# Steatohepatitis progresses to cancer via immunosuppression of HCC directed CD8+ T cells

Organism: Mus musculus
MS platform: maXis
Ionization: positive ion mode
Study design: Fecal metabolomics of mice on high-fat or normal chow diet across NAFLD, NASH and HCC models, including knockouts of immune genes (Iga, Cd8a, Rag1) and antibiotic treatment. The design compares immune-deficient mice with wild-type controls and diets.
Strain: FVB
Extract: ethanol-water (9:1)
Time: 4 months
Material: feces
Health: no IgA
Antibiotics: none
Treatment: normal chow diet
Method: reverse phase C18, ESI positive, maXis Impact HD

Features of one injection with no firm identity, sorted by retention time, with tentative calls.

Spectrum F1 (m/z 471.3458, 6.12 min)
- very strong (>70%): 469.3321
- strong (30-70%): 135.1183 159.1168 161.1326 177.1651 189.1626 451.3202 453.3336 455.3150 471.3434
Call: Composition C30H47O4+; not identified further.

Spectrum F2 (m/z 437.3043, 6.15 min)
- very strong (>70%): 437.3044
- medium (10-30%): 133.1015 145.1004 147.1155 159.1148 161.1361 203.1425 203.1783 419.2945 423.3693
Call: Composition C29H41O3+; not identified further.

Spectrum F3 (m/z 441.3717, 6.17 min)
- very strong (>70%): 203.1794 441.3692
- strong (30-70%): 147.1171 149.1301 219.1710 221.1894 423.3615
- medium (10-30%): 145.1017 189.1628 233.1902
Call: Possibly a dimer of the ion at 221.1894. Mass differences fit H2O to 423.3615. Tentative formulas, best first: C30H49O2+ (score 0.93, explains 47%). Under C30H49O2+: fragment formulas: 423.3615 C30H47O+, 233.1902 C16H25O+, 221.1894 C15H25O+, 203.1794 C15H23+, 189.1628 C14H21+, 147.1171 C11H15+, 145.1017 C11H13+.

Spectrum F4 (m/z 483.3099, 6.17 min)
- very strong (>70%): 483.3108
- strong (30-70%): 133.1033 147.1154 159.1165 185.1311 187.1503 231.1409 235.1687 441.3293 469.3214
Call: Ion formula probably C30H43O5+. This ion alone may not settle the call.

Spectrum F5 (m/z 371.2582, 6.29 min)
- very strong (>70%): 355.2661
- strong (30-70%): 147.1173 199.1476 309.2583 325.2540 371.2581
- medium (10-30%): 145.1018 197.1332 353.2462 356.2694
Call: Composition C24H35O3+; not identified further.

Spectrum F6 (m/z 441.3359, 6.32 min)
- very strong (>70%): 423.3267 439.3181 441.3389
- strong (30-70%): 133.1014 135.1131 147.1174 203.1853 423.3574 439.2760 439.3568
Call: Mass differences fit H2O to 423.3267. Fragments with one fitting formula: 147.1174 C11H15+, 135.1131 C5H15N2O2+, 133.1014 C10H13+.

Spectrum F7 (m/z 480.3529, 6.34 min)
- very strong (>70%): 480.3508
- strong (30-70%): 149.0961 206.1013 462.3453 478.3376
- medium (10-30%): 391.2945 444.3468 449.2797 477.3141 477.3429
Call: Ion formula probably C24H50NO8+. This scan alone may not settle the call.

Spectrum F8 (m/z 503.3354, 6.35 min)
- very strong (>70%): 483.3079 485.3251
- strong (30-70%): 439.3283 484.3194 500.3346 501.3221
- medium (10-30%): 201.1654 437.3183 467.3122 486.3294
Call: Composition C30H47O6+; not identified further.

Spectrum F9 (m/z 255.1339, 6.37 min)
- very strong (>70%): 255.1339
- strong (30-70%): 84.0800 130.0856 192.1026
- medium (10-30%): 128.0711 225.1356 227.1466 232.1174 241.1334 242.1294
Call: Ion C12H19N2O4+, likely [M+H]+ of C12H18N2O4; structure open.

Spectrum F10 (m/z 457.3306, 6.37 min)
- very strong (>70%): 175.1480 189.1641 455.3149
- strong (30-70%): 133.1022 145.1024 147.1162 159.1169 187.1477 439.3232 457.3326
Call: Composition C29H45O4+; not identified further.

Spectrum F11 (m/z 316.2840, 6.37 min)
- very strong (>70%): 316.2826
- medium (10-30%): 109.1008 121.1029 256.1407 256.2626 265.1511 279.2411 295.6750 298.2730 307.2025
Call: Mass differences fit H2O to 298.2730, C2H4O2 to 256.2626. Fragments with one fitting formula: 109.1008 C8H13+.

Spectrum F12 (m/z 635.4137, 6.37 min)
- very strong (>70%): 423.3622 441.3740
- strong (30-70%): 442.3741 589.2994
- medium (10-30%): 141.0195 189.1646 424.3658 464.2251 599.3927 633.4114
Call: Composition C36H59O9+; not identified further. This scan alone may not settle the call.
Peak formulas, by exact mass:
  189.1646 C14H21+
  423.3622 C30H47O+
  441.3740 C30H49O2+ (C6H10O7 lost)
  599.3927 C36H55O7+ (2 H2O lost)

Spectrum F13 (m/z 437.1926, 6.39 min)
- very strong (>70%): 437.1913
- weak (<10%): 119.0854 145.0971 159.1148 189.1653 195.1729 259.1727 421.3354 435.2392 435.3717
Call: Ion formula probably C24H30NaO6+.

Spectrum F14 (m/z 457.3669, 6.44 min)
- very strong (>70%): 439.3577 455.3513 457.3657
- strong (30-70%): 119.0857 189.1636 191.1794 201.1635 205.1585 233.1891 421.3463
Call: Ion C30H49O3+, likely [M+H]+ of C30H48O3; structure open.
Peak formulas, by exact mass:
  119.0857 C9H11+
  189.1636 C14H21+
  191.1794 C14H23+
  201.1635 C15H21+
  205.1585 C14H21O+
  233.1891 C16H25O+
  421.3463 C30H45O+ (2 H2O lost)
  439.3577 C30H47O2+ (H2O lost)
  457.3657 C30H49O3+ (precursor)

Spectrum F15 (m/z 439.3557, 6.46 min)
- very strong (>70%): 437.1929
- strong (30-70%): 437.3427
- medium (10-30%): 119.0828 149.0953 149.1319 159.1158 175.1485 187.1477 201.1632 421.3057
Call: Ion formula probably C30H47O2+. This scan alone may not settle the call.

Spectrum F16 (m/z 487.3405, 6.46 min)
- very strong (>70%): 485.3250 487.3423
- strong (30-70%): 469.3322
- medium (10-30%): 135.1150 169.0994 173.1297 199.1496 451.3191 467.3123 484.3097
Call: Composition C30H47O5+; not identified further.

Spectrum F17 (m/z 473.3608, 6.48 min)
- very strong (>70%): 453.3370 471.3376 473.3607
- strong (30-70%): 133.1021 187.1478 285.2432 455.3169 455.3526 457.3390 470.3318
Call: Ion formula probably C30H49O4+.

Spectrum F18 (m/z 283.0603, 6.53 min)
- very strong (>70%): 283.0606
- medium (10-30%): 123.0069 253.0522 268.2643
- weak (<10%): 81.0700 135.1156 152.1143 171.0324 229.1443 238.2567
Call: Ion formula probably C16H11O5+. This scan alone may not settle the call.

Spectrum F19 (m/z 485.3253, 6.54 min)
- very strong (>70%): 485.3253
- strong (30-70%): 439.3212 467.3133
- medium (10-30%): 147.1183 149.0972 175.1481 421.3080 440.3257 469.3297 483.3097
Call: Composition C30H45O5+; not identified further.

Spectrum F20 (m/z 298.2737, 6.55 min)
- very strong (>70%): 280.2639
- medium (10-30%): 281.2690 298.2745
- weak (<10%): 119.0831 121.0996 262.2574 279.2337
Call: Composition C18H36NO2+; not identified further. This scan alone may not settle the call.
Peak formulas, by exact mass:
  280.2639 C18H34NO+ (H2O lost)
  298.2745 C18H36NO2+ (precursor)

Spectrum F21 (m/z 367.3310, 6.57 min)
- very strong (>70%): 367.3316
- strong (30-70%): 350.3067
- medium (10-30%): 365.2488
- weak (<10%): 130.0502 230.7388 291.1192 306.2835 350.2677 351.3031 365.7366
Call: Ion formula probably C22H43N2O2+.
Peak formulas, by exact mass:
  350.3067 C22H40NO2+ (NH3 lost)
  367.3316 C22H43N2O2+ (precursor)

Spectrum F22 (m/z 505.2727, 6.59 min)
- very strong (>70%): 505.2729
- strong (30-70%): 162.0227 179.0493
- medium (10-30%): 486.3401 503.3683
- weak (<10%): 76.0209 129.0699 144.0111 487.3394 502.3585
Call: Fragments with one fitting formula: 129.0699 C10H9+.

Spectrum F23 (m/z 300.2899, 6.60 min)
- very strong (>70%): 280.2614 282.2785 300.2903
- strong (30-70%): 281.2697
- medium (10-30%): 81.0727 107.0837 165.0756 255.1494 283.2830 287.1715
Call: Composition C18H38NO2+; not identified further.

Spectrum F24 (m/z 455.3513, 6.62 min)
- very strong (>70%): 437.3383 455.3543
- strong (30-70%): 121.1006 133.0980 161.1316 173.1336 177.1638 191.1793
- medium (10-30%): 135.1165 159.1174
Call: Composition C30H47O3+; not identified further.

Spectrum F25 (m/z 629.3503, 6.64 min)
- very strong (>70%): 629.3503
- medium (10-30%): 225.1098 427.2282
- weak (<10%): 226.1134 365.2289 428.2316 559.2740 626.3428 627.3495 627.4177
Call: Ion formula probably C30H54NaO12+.

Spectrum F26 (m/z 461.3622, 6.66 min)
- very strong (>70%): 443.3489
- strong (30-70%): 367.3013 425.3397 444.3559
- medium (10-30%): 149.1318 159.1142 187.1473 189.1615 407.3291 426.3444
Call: Composition C29H49O4+; not identified further. This scan alone may not settle the call.

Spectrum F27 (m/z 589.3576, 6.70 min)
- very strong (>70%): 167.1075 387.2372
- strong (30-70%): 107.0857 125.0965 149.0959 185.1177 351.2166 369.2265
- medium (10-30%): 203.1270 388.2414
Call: Fragments with one fitting formula: 149.0959 C10H13O+, 125.0965 C8H13O+, 107.0857 C8H11+.

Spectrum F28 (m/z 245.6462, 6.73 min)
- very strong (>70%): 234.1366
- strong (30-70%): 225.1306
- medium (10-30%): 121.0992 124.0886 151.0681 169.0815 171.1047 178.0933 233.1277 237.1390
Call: No confident match or formula.

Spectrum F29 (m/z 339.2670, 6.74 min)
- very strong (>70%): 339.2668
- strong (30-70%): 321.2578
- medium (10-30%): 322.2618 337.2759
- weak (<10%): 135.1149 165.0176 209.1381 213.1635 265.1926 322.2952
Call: Ion formula probably C24H35O+. This scan alone may not settle the call.

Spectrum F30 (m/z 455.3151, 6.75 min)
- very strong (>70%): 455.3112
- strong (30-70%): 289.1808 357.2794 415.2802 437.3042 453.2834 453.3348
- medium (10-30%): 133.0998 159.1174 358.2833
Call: Mass differences fit H2O to 437.3042. Fragments with one fitting formula: 159.1174 C12H15+.

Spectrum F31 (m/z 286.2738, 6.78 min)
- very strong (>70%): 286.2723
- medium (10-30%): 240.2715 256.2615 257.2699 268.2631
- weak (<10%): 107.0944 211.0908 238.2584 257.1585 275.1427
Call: Mass differences fit H2O to 268.2631.

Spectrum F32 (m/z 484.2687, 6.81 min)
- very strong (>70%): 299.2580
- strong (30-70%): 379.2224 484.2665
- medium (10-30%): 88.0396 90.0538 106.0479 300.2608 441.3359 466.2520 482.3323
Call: Composition C21H43NO9P+; not identified further. This scan alone may not settle the call.

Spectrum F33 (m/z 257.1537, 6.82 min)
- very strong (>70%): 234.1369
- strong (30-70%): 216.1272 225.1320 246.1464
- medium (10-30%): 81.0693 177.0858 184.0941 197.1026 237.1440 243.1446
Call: Fragments with one fitting formula: 81.0693 C6H9+.

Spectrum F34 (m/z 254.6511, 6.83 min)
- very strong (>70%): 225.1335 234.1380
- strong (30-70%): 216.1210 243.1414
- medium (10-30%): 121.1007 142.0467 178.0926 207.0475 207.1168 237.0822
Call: No confident match or formula.
